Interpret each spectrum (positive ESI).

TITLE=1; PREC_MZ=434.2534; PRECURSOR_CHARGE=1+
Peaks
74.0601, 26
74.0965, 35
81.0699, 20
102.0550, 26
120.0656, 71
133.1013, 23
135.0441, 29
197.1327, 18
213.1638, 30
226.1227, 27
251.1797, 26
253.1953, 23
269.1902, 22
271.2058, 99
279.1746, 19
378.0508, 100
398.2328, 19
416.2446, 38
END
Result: Ion C24H36NO6+, likely [M+H]+ of C24H35NO6; structure open. Elutes at 318 s.
Annotated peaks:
- 74.0601 C3H8NO+
- 74.0965 C4H12N+
- 81.0699 C6H9+
- 102.0550 C4H8NO2+
- 120.0656 C4H10NO3+
- 133.1013 C10H13+
- 135.0441 C8H7O2+
- 197.1327 C15H17+
- 213.1638 C16H21+
- 226.1227 C15H16NO+
- 251.1797 C19H23+
- 253.1953 C19H25+
- 269.1902 C19H25O+
- 271.2058 C19H27O+
- 398.2328 C24H32NO4+
- 416.2446 C24H34NO5+

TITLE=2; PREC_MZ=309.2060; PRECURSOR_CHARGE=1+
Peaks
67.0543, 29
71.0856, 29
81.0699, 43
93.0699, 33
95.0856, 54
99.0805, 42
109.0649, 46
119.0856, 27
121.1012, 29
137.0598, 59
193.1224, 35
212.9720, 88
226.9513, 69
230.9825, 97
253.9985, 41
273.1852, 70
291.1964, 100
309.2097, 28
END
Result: Tentatively the lipid FA 18:4;O2 (C18H28O4, [M+H]+). Elutes at 320 s.
Annotated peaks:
- 67.0543 C5H7+
- 71.0856 C5H11+
- 81.0699 C6H9+
- 93.0699 C7H9+
- 95.0856 C7H11+
- 99.0805 C6H11O+
- 109.0649 C7H9O+
- 119.0856 C9H11+
- 121.1012 C9H13+
- 137.0598 C8H9O2+
- 193.1224 C12H17O2+
- 273.1852 C18H25O2+
- 291.1964 C18H27O3+
- 309.2097 precursor

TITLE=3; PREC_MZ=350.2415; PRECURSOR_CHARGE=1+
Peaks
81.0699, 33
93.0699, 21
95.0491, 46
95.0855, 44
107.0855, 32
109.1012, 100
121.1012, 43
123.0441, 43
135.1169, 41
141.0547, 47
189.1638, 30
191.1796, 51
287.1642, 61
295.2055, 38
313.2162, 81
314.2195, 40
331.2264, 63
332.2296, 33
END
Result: Low-mass fragments fit 141.0547 C7H9O3+, 135.1169 C10H15+, 123.0441 C7H7O2+, 121.1012 C9H13+, 109.1012 C8H13+, 107.0855 C8H11+, 95.0855 C7H11+, 95.0491 C6H7O+, 93.0699 C7H9+, 81.0699 C6H9+. No confident formula. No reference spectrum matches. Elutes at 319 s.

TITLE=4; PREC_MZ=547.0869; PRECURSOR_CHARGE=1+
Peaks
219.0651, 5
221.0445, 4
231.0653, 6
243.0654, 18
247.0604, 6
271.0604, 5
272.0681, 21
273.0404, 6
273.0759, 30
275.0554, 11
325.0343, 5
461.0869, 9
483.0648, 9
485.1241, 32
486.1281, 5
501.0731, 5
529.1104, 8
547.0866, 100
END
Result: Ion C28H19O12+, likely [M+H]+ of C28H18O12; structure open. Elutes at 321 s.
Annotated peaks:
- 219.0651 C12H11O4+
- 221.0445 C11H9O5+
- 231.0653 C13H11O4+
- 243.0654 C14H11O4+
- 247.0604 C13H11O5+
- 271.0604 C15H11O5+
- 272.0681 C15H12O5+•
- 273.0404 C14H9O6+
- 275.0554 C14H11O6+
- 325.0343 C17H9O7+
- 461.0869 C25H17O9+
- 547.0866 precursor

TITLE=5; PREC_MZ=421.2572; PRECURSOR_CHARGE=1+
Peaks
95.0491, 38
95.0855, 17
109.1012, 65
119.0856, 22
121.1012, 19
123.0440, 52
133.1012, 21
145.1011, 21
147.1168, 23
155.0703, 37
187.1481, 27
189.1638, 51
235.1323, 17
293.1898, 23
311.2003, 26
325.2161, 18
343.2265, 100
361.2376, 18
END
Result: Ion C24H37O6+, likely [M+H]+ of C24H36O6; structure open. Elutes at 323 s.
Annotated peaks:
- 95.0491 C6H7O+
- 95.0855 C7H11+
- 109.1012 C8H13+
- 119.0856 C9H11+
- 121.1012 C9H13+
- 123.0440 C7H7O2+
- 133.1012 C10H13+
- 145.1011 C11H13+
- 147.1168 C11H15+
- 155.0703 C8H11O3+
- 187.1481 C14H19+
- 189.1638 C14H21+
- 235.1323 C14H19O3+
- 293.1898 C21H25O+
- 311.2003 C21H27O2+
- 325.2161 C22H29O2+
- 343.2265 C22H31O3+
- 361.2376 C22H33O4+

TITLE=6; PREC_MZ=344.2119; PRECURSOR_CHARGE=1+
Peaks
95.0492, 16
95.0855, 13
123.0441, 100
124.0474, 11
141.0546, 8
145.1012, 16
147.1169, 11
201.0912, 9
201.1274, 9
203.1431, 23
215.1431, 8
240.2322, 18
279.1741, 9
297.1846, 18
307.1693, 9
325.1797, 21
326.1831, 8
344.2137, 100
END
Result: Low-mass fragments fit 147.1169 C11H15+, 145.1012 C11H13+, 141.0546 C7H9O3+, 123.0441 C7H7O2+, 95.0855 C7H11+, 95.0492 C6H7O+. No confident formula. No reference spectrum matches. Elutes at 318 s.

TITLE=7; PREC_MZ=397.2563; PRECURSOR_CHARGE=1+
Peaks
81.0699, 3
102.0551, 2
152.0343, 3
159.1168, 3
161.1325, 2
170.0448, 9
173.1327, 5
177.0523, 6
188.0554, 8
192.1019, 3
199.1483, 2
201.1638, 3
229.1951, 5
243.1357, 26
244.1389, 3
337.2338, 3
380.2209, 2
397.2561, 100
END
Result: Composition C20H38NaO6+; not identified further. This ion alone may not settle the call. Elutes at 326 s.

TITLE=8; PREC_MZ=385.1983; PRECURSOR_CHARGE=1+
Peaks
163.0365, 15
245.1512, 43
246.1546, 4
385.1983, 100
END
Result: Ion C21H30NaO5+, likely [M+Na]+ of C21H30O5; structure open. Elutes at 325 s.
Ranked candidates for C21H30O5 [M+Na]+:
- Talarolutin A, CC1CC(=O)C2=C(O1)OC1(C)CCC3C(C)(C)C(O)CC(=O)C3(C)C1C2: 6%
- CC1CC(=O)C2=C(O1)OC1(C)CCC3(O)C(C)(C)CCC(=O)C3(C)C1C2: 4%
- other: 90%
Annotated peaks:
- 163.0365 C7H8NaO3+
- 245.1512 C14H22NaO2+
- 385.1983 precursor

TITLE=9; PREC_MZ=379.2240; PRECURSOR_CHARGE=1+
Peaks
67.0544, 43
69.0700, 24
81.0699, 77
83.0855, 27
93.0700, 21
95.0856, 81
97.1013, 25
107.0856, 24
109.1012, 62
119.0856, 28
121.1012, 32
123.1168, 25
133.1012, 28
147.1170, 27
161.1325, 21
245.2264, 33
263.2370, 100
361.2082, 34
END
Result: Low-mass fragments fit 161.1325 C12H17+, 147.1170 C11H15+, 133.1012 C10H13+, 123.1168 C9H15+, 121.1012 C9H13+, 119.0856 C9H11+, 109.1012 C8H13+, 107.0856 C8H11+, 97.1013 C7H13+, 95.0856 C7H11+, 93.0700 C7H9+, 83.0855 C6H11+, 81.0699 C6H9+, 69.0700 C5H9+, 67.0544 C5H7+. Ranked ion formulas (unconfirmed): C20H31N2O5+ 0.09. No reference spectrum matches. Elutes at 322 s.

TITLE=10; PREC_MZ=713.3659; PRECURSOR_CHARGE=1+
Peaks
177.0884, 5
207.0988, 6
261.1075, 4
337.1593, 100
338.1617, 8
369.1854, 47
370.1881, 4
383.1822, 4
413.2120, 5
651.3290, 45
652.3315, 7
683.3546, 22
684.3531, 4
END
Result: Precursor loses CH2O to 683.3546. No confident formula. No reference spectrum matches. Elutes at 320 s.

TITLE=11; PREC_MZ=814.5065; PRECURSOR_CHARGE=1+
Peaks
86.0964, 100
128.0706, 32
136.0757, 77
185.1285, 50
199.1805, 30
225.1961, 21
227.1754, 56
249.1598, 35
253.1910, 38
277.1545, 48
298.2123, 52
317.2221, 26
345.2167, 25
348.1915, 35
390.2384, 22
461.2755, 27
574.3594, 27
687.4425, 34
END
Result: Low-mass fragments fit 136.0757 C8H10NO+, 128.0706 C6H10NO2+, 86.0964 C5H12N+. No confident formula. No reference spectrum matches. Elutes at 316 s.

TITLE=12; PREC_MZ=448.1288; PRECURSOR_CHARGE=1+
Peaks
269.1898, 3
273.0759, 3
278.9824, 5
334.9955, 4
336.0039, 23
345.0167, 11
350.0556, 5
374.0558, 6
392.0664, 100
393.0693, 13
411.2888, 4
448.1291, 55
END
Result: Reads as metal adduct ion. Elutes at 323 s.

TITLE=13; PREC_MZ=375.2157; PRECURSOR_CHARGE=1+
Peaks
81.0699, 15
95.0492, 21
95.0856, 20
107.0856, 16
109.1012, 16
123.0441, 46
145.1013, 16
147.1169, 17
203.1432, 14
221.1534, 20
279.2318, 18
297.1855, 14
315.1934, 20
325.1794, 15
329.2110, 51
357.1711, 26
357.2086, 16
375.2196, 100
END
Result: Precursor loses CH2O2 to 329.2110. Low-mass fragments fit 147.1169 C11H15+, 145.1013 C11H13+, 123.0441 C7H7O2+, 109.1012 C8H13+, 107.0856 C8H11+, 95.0856 C7H11+, 95.0492 C6H7O+, 81.0699 C6H9+. No confident formula. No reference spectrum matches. Elutes at 326 s.

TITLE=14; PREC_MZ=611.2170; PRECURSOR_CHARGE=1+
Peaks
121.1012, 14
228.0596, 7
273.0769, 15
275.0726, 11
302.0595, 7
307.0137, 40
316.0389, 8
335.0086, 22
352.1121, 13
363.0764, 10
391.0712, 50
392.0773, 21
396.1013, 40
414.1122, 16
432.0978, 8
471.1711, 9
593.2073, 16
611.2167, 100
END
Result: Precursor loses H2O to 593.2073. Low-mass fragments fit 121.1012 C9H13+. Ranked ion formulas (unconfirmed): C30H35N4O8S+ 0.25. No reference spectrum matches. Elutes at 319 s.

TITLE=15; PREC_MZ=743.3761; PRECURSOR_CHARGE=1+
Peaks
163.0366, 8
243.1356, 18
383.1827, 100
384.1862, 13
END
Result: Ion formula probably C42H56NaO10+. Likely class: Naphthopyrans. Elutes at 319 s.
Annotated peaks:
- 163.0366 C7H8NaO3+
- 243.1356 C14H20NaO2+
- 383.1827 C21H28NaO5+

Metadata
Species: Alternaria
Acquired on: Q Exactive
Study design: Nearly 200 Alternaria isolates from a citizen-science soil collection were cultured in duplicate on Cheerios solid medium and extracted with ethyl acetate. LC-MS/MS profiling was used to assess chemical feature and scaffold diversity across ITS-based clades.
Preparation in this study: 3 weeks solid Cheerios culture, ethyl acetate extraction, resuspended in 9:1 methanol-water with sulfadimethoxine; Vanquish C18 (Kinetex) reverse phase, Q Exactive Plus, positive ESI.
Material: fungal culture extract
Time: 3 weeks
Method: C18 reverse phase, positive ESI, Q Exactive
Extract: ethyl acetate
Study: Chemical and Genetic Fungal Diversity
